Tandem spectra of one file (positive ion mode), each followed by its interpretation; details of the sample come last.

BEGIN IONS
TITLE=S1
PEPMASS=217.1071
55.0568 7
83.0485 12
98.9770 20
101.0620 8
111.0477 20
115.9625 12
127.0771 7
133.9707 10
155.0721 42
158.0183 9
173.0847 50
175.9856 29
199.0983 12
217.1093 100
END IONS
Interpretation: Composition C10H17O5+; not identified further. RT = 9.2 min

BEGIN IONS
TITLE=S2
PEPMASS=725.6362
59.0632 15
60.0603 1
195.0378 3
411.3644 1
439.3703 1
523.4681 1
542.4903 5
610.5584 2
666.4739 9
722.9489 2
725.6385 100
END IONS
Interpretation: Tentative composition C43H85N2O6+. Another ion of the same compound would help confirm this. RT = 9.2 min

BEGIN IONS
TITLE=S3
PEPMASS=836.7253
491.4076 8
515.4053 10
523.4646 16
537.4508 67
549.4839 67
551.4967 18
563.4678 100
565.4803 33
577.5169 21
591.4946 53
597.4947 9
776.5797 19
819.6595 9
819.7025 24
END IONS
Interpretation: Tentative composition C51H98NO7+. This scan alone may not settle the call. RT = 9.3 min

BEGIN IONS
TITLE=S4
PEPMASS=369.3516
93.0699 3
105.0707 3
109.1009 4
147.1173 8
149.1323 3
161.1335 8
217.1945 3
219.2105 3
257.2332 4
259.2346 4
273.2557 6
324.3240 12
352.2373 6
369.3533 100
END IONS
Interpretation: Composition C27H45+; not identified further. RT = 9.5 min

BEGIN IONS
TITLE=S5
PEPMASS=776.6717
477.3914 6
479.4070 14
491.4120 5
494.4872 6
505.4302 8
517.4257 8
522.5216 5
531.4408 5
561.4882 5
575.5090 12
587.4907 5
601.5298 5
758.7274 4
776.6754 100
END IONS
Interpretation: Composition C48H90NO6+; not identified further. This scan alone may not settle the call. Estimated probability 0.94. RT = 9.5 min.
Fragment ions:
- 776.6754: precursor
- 587.4907: C37H65NO4+•
- 575.5090: C37H67O4+
- 561.4882: C36H65O4+
- 531.4408: C34H59O4+
- 522.5216: C38H66+•
- 517.4257: C33H57O4+
- 505.4302: C32H57O4+
- 494.4872: C36H62+•
- 491.4120: C31H55O4+

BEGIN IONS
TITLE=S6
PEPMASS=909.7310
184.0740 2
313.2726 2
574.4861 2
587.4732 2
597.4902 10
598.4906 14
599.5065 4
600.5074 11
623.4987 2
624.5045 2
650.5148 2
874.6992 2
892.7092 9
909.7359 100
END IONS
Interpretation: Tentative composition C57H98NO7+. The selected precursor is its M+1 isotope peak. Estimated probability 0.89. RT = 9.5 min

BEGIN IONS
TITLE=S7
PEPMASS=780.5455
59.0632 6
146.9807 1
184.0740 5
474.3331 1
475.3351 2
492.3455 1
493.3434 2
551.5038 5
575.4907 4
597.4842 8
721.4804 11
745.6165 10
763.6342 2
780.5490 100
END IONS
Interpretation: A weak lead: PC 34:2, C42H80NO8P, [M+Na]+. Another ion of the same compound would help confirm this. Estimated probability 0.63. RT = 9.6 min.
Fragment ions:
- 780.5490: precursor
- 721.4804: C39H71NaO8P+ (loss of C3H9N)
- 475.3351: C27H49NaO3P+

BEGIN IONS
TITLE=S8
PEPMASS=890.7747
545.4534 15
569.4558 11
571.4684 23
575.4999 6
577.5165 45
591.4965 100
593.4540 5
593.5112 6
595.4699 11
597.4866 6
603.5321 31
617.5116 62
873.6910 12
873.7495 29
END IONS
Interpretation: Composition C55H104NO7+; not identified further. This scan alone may not settle the call. RT = 9.6 min

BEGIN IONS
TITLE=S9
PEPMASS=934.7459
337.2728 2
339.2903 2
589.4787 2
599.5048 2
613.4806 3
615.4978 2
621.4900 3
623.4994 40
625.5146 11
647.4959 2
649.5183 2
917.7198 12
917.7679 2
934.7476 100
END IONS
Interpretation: Tentative composition C59H100NO7+. RT = 9.6 min

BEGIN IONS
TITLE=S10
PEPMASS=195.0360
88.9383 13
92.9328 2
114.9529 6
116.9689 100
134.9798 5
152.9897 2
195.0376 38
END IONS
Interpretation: Reads as inorganic or metal-containing ion. Estimated probability 0.80. RT = 9.7 min

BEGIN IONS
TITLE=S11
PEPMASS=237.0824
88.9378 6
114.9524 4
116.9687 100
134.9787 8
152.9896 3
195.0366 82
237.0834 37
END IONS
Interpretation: Probably not a sample metabolite as such: calcium adduct ion, CaC8H21O3S+. Estimated probability 0.93. RT = 9.7 min

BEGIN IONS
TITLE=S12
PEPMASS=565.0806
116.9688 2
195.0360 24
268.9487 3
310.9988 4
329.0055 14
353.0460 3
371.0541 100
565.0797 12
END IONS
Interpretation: Ranked ion formulas (unconfirmed): C27H22N2O8PS+ (100% of fragment height). RT = 9.7 min

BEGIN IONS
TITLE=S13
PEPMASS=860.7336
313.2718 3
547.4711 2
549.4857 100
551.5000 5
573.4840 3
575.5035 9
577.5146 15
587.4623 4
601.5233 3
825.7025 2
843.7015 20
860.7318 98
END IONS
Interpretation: Ion C53H98NO7+, likely [M+NH4]+ of C53H94O7; structure open. RT = 9.7 min

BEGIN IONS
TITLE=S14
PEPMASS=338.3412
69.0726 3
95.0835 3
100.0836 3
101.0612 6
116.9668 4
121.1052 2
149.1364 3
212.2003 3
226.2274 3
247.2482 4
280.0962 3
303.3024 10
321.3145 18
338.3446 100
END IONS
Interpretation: Composition C22H44NO+; not identified further. RT = 9.8 min

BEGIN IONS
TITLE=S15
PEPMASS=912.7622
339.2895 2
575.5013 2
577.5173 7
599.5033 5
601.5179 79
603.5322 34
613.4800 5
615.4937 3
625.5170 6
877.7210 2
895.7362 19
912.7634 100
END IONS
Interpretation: Tentative composition C57H102NO7+. RT = 9.9 min.
Fragment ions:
- 912.7634: precursor
- 601.5179: C39H69O4+
- 599.5033: C39H67O4+

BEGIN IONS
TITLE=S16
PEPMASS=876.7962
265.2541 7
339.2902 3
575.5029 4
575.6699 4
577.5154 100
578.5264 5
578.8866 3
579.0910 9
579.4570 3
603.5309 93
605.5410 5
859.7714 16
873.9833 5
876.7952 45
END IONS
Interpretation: Composition C55H106NO6+; not identified further. This scan alone may not settle the call. RT = 10.6 min

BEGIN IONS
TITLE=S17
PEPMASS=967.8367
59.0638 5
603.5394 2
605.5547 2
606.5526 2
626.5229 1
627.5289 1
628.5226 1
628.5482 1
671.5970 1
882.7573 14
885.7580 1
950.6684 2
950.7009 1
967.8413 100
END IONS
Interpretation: Tentative composition C61H111N2O6+. Another ion of the same compound would help confirm this. Estimated probability 0.89. RT = 10.6 min.
Fragment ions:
- 967.8413: precursor
- 882.7573: C56H100NO6+ (loss of C5H11N)
- 605.5547: C39H73O4+
- 603.5394: C39H71O4+

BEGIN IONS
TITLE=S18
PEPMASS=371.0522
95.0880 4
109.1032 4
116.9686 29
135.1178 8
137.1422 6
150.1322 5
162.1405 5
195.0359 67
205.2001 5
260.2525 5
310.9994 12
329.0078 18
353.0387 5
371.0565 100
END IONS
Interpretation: Reads as metal adduct ion. This scan alone may not settle the call. Estimated probability 0.76. RT = 10.9 min

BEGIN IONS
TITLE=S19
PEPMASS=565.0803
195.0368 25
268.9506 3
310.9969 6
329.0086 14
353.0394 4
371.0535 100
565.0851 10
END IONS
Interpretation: Ranked ion formulas (unconfirmed): C16H27N2O16P2+ (92% of fragment height); C27H22N2O8PS+ (96% of fragment height). RT = 10.9 min

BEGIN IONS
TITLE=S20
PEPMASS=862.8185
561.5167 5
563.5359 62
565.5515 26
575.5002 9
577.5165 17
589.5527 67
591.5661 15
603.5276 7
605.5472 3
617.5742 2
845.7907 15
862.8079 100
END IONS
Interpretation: Tentative composition C55H108NO5+. Another ion of the same compound would help confirm this. RT = 11.1 min

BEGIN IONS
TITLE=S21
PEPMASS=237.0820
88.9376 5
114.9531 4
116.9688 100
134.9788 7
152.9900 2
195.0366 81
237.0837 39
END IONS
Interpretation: Probably not a sample metabolite as such: calcium adduct ion, CaC8H21O3S+. Estimated probability 0.93. RT = 11.1 min

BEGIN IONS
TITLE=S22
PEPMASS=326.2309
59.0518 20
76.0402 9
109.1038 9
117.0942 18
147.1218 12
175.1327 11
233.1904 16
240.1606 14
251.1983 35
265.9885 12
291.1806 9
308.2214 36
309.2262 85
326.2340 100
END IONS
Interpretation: Composition C18H32NO4+; not identified further. This scan alone may not settle the call. RT = 11.1 min

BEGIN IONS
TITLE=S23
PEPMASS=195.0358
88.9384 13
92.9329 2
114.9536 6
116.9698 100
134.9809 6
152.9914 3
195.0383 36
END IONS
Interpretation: Reads as inorganic or metal-containing ion. Estimated probability 0.80. RT = 11.1 min

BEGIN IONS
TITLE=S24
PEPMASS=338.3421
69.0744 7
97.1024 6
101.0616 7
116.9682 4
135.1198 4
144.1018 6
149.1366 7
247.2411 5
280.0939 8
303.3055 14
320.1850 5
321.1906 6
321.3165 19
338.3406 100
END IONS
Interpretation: Probably FA 22:1 amide, C22H43NO, as [M+H]+. RT = 11.1 min

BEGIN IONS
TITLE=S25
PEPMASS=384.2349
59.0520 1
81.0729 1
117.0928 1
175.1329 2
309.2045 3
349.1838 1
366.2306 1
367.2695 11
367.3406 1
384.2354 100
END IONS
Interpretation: Composition C18H35NNaO6+; not identified further. Another ion of the same compound would help confirm this. RT = 11.2 min

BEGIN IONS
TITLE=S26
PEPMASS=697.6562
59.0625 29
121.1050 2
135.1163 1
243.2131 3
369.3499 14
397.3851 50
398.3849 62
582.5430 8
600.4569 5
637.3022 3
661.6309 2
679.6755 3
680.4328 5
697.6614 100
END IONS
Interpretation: Composition C44H86N2NaO2+; not identified further. Another ion of the same compound would help confirm this. RT = 11.2 min

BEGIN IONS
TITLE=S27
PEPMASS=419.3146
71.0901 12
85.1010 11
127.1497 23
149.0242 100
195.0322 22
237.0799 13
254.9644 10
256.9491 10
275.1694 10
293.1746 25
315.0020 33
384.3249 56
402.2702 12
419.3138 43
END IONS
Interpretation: Ion C26H43O4+, likely [M+H]+ of C26H42O4; structure open. Estimated probability 0.83. RT = 11.2 min.
Fragment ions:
- 419.3138: precursor
- 293.1746: C17H25O4+
- 149.0242: C8H5O3+
- 127.1497: C9H19+
- 85.1010: C6H13+

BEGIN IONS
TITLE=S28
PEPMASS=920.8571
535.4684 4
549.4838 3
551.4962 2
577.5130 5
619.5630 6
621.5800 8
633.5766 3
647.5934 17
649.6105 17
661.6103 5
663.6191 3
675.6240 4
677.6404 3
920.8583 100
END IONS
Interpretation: Composition C58H112NO6+; not identified further. The selected precursor is its M+2 isotope peak. RT = 11.3 min

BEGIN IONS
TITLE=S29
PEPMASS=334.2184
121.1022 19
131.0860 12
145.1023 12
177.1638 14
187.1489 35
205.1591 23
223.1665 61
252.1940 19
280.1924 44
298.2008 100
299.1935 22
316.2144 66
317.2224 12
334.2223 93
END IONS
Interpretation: Mass differences fit 2 H2O to 298.2008. By mass alone: 145.1023 C11H13+, 131.0860 C10H11+, 121.1022 C9H13+. RT = 11.3 min

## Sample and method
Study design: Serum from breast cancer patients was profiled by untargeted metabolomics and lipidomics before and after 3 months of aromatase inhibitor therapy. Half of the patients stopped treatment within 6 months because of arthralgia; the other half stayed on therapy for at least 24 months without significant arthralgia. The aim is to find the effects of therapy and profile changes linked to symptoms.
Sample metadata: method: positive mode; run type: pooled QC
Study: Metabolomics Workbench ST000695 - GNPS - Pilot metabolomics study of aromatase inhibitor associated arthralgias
